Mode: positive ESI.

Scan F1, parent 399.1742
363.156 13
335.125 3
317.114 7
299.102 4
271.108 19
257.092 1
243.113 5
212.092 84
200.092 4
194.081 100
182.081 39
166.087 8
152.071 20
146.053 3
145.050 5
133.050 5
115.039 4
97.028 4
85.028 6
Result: Tentative composition C18H27N2O8+. Estimated probability 0.84. Elutes at 1.7 min.
Peak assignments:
- 363.156 = C18H23N2O6+ loss of 2 H2O
- 317.114 = C16H17N2O5+ loss of C2H10O3
- 299.102 = C16H15N2O4+
- 271.108 = C15H15N2O3+
- 212.092 = C10H14NO4+
- 200.092 = C9H14NO4+
- 194.081 = C10H12NO3+
- 182.081 = C9H12NO3+
- 166.087 = C9H12NO2+
- 152.071 = C8H10NO2+
- 145.050 = C6H9O4+
- 133.050 = C5H9O4+
- 97.028 = C5H5O2+
- 85.028 = C4H5O2+

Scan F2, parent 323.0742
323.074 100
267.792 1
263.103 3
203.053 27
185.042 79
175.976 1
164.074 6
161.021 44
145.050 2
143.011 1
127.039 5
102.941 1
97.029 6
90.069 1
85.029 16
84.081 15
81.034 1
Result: Losses from the precursor: C6H10O5 to 161.021. Fragments with one fitting formula: 127.039 C6H7O3+, 97.029 C5H5O2+, 85.029 C4H5O2+, 84.081 C5H10N+. Possible markers: 84.081 (lysine or pipecolate immonium). Elutes at 1.4 min.

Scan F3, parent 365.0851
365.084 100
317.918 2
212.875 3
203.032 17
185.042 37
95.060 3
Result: Ion C15H18NaO9+, likely [M+Na]+ of C15H18O9; structure open. Estimated probability 0.71. Elutes at 1.5 min.
Ranked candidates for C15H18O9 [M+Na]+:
- Caffeic acid 3-glucoside, O=C(O)C=Cc1ccc(O)c(OC2OC(CO)C(O)C(O)C2O)c1: 0.28
- Glucocaffeic acid, O=C(O)C=Cc1ccc(OC2OC(CO)C(O)C(O)C2O)c(O)c1: 0.06
- O=C(O)C(=Cc1ccc(O)cc1)OC1OC(CO)C(O)C(O)C1O: 0.03
- CC(=O)OC(=O)c1ccccc1OC1OC(CO)C(O)C(O)C1O: 0.03
- something else: 0.60
Peak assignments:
- 365.084 = C15H18NaO9+ (precursor)
- 203.032 = C9H8NaO4+
- 185.042 = C6H10NaO5+

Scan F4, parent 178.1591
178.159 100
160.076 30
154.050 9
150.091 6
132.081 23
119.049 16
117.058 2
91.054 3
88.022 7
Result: Fragments with one fitting formula: 91.054 C7H7+. Elutes at 2.4 min.

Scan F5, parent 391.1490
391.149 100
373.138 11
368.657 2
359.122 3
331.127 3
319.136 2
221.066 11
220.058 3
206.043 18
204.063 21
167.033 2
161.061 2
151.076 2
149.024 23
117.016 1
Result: Candidate ion formulas, none certain: C15H29NaO8P+, score 0.72. Top candidate: [M+Na]+ of C15H29O8P. If C15H29NaO8P+: fragments: 373.138 C15H27NaO7P+, 359.122 C14H25NaO7P+, 331.127 C13H25NaO6P+, 167.033 C8H7O4+, 161.061 C10H9O2+, 151.076 C9H11O2+, 149.024 C8H5O3+, 117.016 C2H6NaO4+. Losses from the precursor: H2O to 373.138, CH4O to 359.122, C2H4O2 to 331.127. Elutes at 1.8 min.

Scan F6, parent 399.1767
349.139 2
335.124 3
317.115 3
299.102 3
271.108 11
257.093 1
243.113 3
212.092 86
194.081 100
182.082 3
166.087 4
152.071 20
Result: Ion C18H27N2O8+, likely [M+H]+ of C18H26N2O8; structure open. Estimated probability 0.74. Elutes at 1.9 min.
Peak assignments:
- 271.108 = C15H15N2O3+
- 212.092 = C10H14NO4+
- 194.081 = C10H12NO3+
- 152.071 = C8H10NO2+

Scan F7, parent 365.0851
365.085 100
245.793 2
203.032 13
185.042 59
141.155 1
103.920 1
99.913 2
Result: Tentative composition C15H18NaO9+. Estimated probability 0.81. Elutes at 1.4 min.
Ranked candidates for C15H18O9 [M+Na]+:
- Caffeic acid 3-glucoside, O=C(O)C=Cc1ccc(O)c(OC2OC(CO)C(O)C(O)C2O)c1: 0.18
- Glucocaffeic acid, O=C(O)C=Cc1ccc(OC2OC(CO)C(O)C(O)C2O)c(O)c1: 0.06
- O=C(O)C(=Cc1ccc(O)cc1)OC1OC(CO)C(O)C(O)C1O: 0.03
- something else: 0.73
Peak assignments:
- 365.085 = C15H18NaO9+ (precursor)
- 203.032 = C9H8NaO4+
- 185.042 = C6H10NaO5+

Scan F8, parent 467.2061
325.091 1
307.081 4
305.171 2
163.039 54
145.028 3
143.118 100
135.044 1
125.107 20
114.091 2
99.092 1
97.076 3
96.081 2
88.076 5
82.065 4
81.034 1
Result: Tentative composition C22H31N2O9+. Estimated probability 0.68. Elutes at 2.4 min.
Peak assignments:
- 163.039 = C9H7O3+
- 143.118 = C7H15N2O+
- 125.107 = C7H13N2+
- 88.076 = C4H10NO+
- 82.065 = C5H8N+

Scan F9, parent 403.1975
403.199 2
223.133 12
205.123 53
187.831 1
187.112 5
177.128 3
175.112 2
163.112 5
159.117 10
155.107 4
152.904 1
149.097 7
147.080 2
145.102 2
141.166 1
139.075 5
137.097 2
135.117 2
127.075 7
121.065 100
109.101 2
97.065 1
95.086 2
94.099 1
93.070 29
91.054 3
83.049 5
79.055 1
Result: Ion C19H31O9+, likely [M+H]+ of C19H30O9; structure open. Estimated probability 0.84. Elutes at 1.6 min.
Peak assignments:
- 403.199 = C19H31O9+ (precursor)
- 223.133 = C13H19O3+
- 205.123 = C13H17O2+
- 187.112 = C13H15O+
- 163.112 = C11H15O+
- 159.117 = C12H15+
- 155.107 = C9H15O2+
- 149.097 = C10H13O+
- 139.075 = C8H11O2+
- 127.075 = C7H11O2+
- 121.065 = C8H9O+
- 93.070 = C7H9+
- 83.049 = C5H7O+

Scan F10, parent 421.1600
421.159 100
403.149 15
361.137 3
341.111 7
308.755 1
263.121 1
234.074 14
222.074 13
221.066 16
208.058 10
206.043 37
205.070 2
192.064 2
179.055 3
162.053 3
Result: Tentative composition C18H26N2NaO8+. Estimated probability 0.60. Elutes at 1.7 min.
Peak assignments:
- 421.159 = C18H26N2NaO8+ (precursor)
- 403.149 = C18H24N2NaO7+ loss of H2O
- 361.137 = C16H22N2NaO6+ loss of C2H4O2
- 234.074 = C10H13NNaO4+
- 222.074 = C9H13NNaO4+
- 221.066 = C8H13O7+
- 208.058 = C8H11NNaO4+
- 206.043 = C8H9NNaO4+
- 205.070 = C8H13O6+
- 192.064 = C8H11NNaO3+
- 179.055 = C6H11O6+
- 162.053 = C7H9NNaO2+

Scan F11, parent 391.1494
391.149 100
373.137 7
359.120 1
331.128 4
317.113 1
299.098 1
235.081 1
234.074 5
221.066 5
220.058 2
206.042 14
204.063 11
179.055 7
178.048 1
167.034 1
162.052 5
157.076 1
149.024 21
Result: Candidate ion formulas, none certain: C19H23N2O7+, score 0.47. Losses from the precursor: C2H4O2 to 331.128. Elutes at 1.6 min.

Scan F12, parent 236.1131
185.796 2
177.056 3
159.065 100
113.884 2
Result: [M+NH4]+ of C9H14O6; a weak lead is triacetin, CC(=O)OCC(COC(C)=O)OC(C)=O or something close to it. Estimated probability 0.52. Elutes at 1.6 min.
Ranked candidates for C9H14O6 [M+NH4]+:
- triacetin, CC(=O)OCC(COC(C)=O)OC(C)=O: 0.41
- something else: 0.59
Peak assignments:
- 159.065 = C7H11O4+ loss of C2H7NO2

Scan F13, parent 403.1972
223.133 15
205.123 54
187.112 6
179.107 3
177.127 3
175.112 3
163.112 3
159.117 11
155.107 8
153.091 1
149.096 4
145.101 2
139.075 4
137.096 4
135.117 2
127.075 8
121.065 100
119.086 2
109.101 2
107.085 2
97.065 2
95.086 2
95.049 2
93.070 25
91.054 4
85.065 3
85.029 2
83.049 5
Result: Ion C19H31O9+, likely [M+H]+ of C19H30O9; structure open. Estimated probability 0.84. Elutes at 1.4 min.
Peak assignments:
- 223.133 = C13H19O3+
- 205.123 = C13H17O2+
- 187.112 = C13H15O+
- 159.117 = C12H15+
- 155.107 = C9H15O2+
- 149.096 = C10H13O+
- 127.075 = C7H11O2+
- 121.065 = C8H9O+
- 93.070 = C7H9+
- 83.049 = C5H7O+

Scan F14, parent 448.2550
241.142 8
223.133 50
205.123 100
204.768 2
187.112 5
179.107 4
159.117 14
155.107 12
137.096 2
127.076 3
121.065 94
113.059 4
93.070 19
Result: Tentative composition C21H38NO9+. Estimated probability 0.60. Elutes at 1.5 min.
Peak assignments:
- 223.133 = C13H19O3+
- 205.123 = C13H17O2+
- 187.112 = C13H15O+
- 179.107 = C11H15O2+
- 159.117 = C12H15+
- 155.107 = C9H15O2+
- 121.065 = C8H9O+
- 93.070 = C7H9+

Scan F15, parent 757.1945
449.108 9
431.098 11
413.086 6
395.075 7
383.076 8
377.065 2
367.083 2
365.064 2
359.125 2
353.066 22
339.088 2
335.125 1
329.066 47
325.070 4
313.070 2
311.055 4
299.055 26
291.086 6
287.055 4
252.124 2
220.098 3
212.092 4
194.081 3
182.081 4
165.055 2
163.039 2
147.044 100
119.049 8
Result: Tentative composition C36H37O18+. A better scan would help confirm this. Estimated probability 0.66. Elutes at 2.5 min.
Peak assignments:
- 449.108 = C21H21O11+
- 431.098 = C21H19O10+
- 413.086 = C21H17O9+
- 383.076 = C20H15O8+
- 353.066 = C19H13O7+
- 329.066 = C17H13O7+
- 299.055 = C16H11O6+
- 291.086 = C15H15O6+
- 147.044 = C9H7O2+
- 119.049 = C8H7O+

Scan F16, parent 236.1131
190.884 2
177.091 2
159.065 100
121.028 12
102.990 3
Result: [M+NH4]+ of C9H14O6; a weak lead is triacetin, CC(=O)OCC(COC(C)=O)OC(C)=O or something close to it. Estimated probability 0.52. Elutes at 2.1 min.
Ranked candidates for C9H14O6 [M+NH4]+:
- triacetin, CC(=O)OCC(COC(C)=O)OC(C)=O: 0.41
- something else: 0.59
Peak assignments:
- 159.065 = C7H11O4+ loss of C2H7NO2
- 121.028 = C7H5O2+

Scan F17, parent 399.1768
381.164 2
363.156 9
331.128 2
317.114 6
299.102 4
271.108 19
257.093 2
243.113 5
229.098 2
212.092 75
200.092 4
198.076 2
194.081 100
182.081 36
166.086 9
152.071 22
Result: Tentative composition C18H27N2O8+. Estimated probability 0.84. Elutes at 1.6 min.
Peak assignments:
- 363.156 = C18H23N2O6+ loss of 2 H2O
- 317.114 = C16H17N2O5+ loss of C2H10O3
- 299.102 = C16H15N2O4+
- 271.108 = C15H15N2O3+
- 212.092 = C10H14NO4+
- 194.081 = C10H12NO3+
- 182.081 = C9H12NO3+
- 166.086 = C9H12NO2+
- 152.071 = C8H10NO2+

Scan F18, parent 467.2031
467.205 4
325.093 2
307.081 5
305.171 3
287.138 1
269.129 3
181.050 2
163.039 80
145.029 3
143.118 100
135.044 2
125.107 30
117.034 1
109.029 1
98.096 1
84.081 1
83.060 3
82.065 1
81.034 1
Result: Tentative composition C22H31N2O9+. Estimated probability 0.68. Elutes at 2.1 min.
Peak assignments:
- 467.205 = C22H31N2O9+ (precursor)
- 307.081 = C15H15O7+
- 163.039 = C9H7O3+
- 143.118 = C7H15N2O+
- 125.107 = C7H13N2+

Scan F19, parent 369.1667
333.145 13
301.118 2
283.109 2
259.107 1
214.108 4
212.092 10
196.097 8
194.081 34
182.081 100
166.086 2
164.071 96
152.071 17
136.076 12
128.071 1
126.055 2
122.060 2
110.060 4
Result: Candidate ion formulas, none certain: C17H25N2O7+, score 0.40. Losses from the precursor: 2 H2O to 333.145. Fragments with one fitting formula: 152.071 C8H10NO2+, 136.076 C8H10NO+. Elutes at 1.6 min.

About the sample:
Sample origin: Cucumis melo
Instrument: q-exactive
Material: leaf
Time: 45 days plant
Treatment: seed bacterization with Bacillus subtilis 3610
Title: Bacterized plants 2 - control and 3610
Accession: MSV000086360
